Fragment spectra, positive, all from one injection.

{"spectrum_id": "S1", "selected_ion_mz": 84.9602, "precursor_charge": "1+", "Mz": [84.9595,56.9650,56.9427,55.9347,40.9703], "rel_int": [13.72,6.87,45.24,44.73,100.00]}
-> Reads as inorganic or metal-containing ion. Confidence 0.80.

{"spectrum_id": "S2", "selected_ion_mz": 234.0765, "Mz": [234.0772,160.0735,144.0785,142.0641,136.0759,135.0799,133.0636,127.8630,117.0696,108.0446,107.0842,107.0491,105.0697,93.0712,79.0537,56.0502,43.0189,41.0391], "rel_int": [94.04,14.61,13.50,27.17,17.33,31.47,13.81,18.75,28.05,100.00,13.66,19.35,19.08,13.18,17.63,29.39,17.24,37.38], "assignment": ["precursor","","","C10H8N+","C8H10NO+","C9H11O+","","","C9H9+","C6H6NO+","","C7H7O+","C8H9+","","C6H7+","C3H6N+","","C3H5+"]}
-> Tentative composition C12H12NO4+. Confidence 0.52.

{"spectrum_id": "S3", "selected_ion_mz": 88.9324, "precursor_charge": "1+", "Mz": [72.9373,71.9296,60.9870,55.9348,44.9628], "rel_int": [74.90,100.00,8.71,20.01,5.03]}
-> Reads as inorganic or metal-containing ion. Confidence 0.80.

{"spectrum_id": "S4", "selected_ion_mz": 333.1449, "precursor_charge": "1+", "Mz": [333.1441,315.1335,291.1344,283.1068,269.1290,255.1123,241.0953,233.1262,231.1117,216.1006,215.1164,206.1023,205.0956,190.0856,188.0709,174.0902,136.0753,43.0179], "rel_int": [46.46,70.70,35.52,25.56,33.08,64.26,27.51,27.20,56.84,25.83,41.21,27.00,100.00,86.82,59.77,65.28,48.66,23.33], "assignment": ["precursor","C17H19N2O4+","C15H19N2O4+","C16H15N2O3+","C16H17N2O2+","C15H15N2O2+","","","C13H15N2O2+","","","C8H16NO5+","","C11H12NO2+","C11H10NO2+","C11H12NO+","C8H10NO+","C2H3O+"]}
-> Tentative composition C17H21N2O5+. Confidence 0.88.

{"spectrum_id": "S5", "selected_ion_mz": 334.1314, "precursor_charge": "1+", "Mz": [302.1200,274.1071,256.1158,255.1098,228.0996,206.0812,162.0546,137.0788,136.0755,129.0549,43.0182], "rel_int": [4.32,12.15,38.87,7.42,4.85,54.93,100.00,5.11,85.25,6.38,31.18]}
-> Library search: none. No confident formula. Low-mass fragments fit 136.0755 C8H10NO+, 129.0549 C6H9O3+, 43.0182 C2H3O+. Often a marker: 136.0755 (tyrosine immonium); isomers are possible.

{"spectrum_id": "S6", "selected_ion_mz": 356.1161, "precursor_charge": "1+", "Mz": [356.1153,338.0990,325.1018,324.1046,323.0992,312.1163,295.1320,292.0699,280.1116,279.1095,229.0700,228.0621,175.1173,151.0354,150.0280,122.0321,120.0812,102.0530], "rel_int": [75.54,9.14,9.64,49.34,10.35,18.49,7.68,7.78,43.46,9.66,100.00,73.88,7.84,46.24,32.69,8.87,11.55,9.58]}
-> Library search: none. No confident formula. Low-mass fragments fit 120.0812 C8H10N+.

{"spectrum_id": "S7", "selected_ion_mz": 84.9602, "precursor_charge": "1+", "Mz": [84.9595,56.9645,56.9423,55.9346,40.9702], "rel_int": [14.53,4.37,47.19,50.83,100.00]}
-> Reads as inorganic or metal-containing ion. Confidence 0.80.

{"spectrum_id": "S8", "selected_ion_mz": 400.0781, "precursor_charge": "1+", "Mz": [400.0775,337.1169,336.1157,321.0920,304.0881,216.0321,185.0519,170.0802,168.0647,153.0771,152.0703,138.0556,122.0602,92.0497], "rel_int": [91.94,4.47,53.52,12.23,13.06,19.34,11.66,12.72,25.98,15.38,100.00,15.69,25.76,18.59], "assignment": ["precursor","","C16H16F2N3O3+","C15H13F2N3O3+•","C15H12F2N3O2+","C8H10NO4S+ from *S(=O)(=O)Cc1nccc(OC)c1OC","C8H7F2N2O+ from *c1nc2ccc(OC(F)F)cc2[nH]1","","","","C8H10NO2+ from *Cc1nccc(OC)c1OC","","",""]}
-> Likely COc1ccnc(CS(=O)(=O)c2nc3ccc(OC(F)F)cc3[nH]2)c1OC (C16H15F2N3O5S, [M+H]+). Likely class: Benzimidazoles. Confidence 0.80.
Possible structures for C16H15F2N3O5S [M+H]+ (probability): COc1ccnc(CS(=O)(=O)c2nc3ccc(OC(F)F)cc3[nH]2)c1OC 80%; none of these 20%

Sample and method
Species: Homo sapiens
Acquired on: 6545 Q-TOF LC/MS
Study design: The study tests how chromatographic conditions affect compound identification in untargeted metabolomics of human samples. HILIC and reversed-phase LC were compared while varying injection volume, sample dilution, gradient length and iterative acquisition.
Dose: 50 uL injection
Project: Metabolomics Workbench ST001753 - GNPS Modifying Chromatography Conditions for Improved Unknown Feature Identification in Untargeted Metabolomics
